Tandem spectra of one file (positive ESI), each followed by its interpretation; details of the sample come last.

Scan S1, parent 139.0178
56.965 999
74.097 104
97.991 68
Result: Reads as inorganic or metal-containing ion. Estimated probability 0.80. tR 5.1 min.

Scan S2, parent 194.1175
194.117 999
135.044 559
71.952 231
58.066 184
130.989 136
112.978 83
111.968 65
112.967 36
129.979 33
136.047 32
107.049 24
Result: Losses from the precursor: C3H9N to 135.044. Fragment formulas: 135.044 C8H7O2+, 107.049 C7H7O+, 58.066 C3H8N+. C11H16NO2+; most likely C11H16NO2 as [M]+. No structure assigned. Estimated probability 0.81. tR 5.1 min.
Ranked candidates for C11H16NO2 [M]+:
  (4-carboxyphenyl)methyl-trimethylazanium, C[N+](C)(C)Cc1ccc(C(=O)O)cc1: 48%
  (3-carboxyphenyl)methyl-trimethylazanium, C[N+](C)(C)Cc1cccc(C(=O)O)c1: 3%
  not listed: 49%

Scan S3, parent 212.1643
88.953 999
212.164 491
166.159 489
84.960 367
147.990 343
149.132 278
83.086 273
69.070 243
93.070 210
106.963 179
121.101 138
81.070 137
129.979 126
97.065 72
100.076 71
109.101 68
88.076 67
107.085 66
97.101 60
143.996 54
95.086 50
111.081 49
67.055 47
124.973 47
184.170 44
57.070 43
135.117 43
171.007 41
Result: Losses from the precursor: CH2O2 to 166.159, C3H9NO2 to 121.101. Composition C12H22NO2+; not identified further. This scan alone may not settle the call. tR 5.1 min.

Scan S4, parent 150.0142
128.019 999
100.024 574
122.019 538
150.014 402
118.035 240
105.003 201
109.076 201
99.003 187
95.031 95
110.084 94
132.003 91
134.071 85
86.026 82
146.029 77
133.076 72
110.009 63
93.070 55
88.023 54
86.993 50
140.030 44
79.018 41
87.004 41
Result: Losses from the precursor: CO to 122.019. tR 5.1 min.

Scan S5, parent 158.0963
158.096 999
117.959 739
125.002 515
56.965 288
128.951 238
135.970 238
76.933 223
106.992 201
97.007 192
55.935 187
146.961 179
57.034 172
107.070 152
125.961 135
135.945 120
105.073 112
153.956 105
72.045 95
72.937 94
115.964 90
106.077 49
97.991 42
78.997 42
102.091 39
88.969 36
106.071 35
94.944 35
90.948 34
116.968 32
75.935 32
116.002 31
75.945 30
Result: Best ion formula, uncertain: C11H12N+. This ion alone may not settle the call. Much of the strong signal is not assigned to this ion. tR 5.2 min.

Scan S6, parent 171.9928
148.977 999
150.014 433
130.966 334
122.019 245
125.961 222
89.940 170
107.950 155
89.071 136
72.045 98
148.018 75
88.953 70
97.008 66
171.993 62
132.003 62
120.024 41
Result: Reads as inorganic or metal-containing ion. Estimated probability 0.80. tR 5.2 min.

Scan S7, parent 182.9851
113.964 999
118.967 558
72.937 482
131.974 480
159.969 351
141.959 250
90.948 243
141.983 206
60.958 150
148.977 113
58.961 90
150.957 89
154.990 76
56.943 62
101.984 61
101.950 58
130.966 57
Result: Reads as inorganic or metal-containing ion. Estimated probability 0.80. tR 5.1 min.

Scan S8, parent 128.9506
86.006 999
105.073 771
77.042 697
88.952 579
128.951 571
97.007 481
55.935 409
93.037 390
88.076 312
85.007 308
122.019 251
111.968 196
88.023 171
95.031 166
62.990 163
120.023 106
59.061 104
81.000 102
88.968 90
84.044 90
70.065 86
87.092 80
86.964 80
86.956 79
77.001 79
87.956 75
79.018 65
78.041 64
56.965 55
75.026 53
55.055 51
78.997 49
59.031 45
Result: Best ion formula, uncertain: C2H3Cl2O2+. This spectrum alone may not be enough to confirm it. Much of the strong signal is not assigned to this ion. tR 5.1 min.

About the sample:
Source given for the study: food fermentation metagenome
Acquired on: Q Exactive
Preparation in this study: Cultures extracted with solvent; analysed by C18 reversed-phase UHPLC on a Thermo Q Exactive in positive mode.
Method: C18 RP-UHPLC positive, Q Exactive
Study: cheese cultures - Jan 2018
